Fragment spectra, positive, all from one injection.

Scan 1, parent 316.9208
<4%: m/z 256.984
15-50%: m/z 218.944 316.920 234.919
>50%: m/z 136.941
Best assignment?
Likely salt cluster ion: C4H9O8PNaK2+. (p = 0.97). Observed at 0.4 min.

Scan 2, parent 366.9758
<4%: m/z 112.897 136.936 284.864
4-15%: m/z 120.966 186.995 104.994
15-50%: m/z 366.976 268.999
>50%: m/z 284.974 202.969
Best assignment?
Likely inorganic or metal-containing ion. (p = 0.80). Observed at 0.4 min.

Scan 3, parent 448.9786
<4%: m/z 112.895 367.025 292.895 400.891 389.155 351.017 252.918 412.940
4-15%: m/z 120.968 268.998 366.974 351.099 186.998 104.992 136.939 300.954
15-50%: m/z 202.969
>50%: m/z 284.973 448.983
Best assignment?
Likely inorganic or metal-containing ion. (p = 0.80). Observed at 0.4 min.

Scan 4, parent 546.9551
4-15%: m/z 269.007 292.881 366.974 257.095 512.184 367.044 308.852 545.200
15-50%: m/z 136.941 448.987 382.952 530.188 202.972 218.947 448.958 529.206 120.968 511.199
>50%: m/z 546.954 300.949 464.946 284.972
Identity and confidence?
Likely inorganic or metal-containing ion. (p = 0.80). Observed at 0.4 min.

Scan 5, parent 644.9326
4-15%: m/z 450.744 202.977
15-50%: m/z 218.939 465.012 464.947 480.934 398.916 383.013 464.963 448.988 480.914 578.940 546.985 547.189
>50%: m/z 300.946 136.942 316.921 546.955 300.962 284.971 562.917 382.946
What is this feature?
Likely inorganic or metal-containing ion. This scan alone may not settle the call. (p = 0.76). Observed at 0.4 min.

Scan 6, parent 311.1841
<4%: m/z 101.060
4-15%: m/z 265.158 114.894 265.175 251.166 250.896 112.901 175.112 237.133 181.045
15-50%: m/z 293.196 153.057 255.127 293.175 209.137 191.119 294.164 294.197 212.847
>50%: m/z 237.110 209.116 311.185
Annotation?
Ion formula probably C17H27O5+. This spectrum alone may not be enough to confirm it. Observed at 0.5 min.

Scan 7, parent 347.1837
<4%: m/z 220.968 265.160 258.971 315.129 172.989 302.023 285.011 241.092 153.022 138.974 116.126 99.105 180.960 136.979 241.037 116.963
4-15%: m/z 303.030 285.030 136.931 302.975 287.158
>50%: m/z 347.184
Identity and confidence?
No annotation. Observed at 0.5 min.

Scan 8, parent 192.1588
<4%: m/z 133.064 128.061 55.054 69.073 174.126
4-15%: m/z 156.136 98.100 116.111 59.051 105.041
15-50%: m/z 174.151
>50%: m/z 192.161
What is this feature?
Ion formula probably C9H22NO3+. This spectrum alone may not be enough to confirm it. Observed at 0.5 min.

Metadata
Organism or sample type: Homo sapiens
Time: about 3 weeks, before tenth ECT
Clinical group: treatment-resistant depression
Material: blood plasma
Method: QTOF positive mode
Treatment: electroconvulsive therapy
Title: Metabolomics Workbench ST000775 - GNPS - Michigan Biomarkers for Refractory Depression (Bluebird) metabolomics pilot study
Accession: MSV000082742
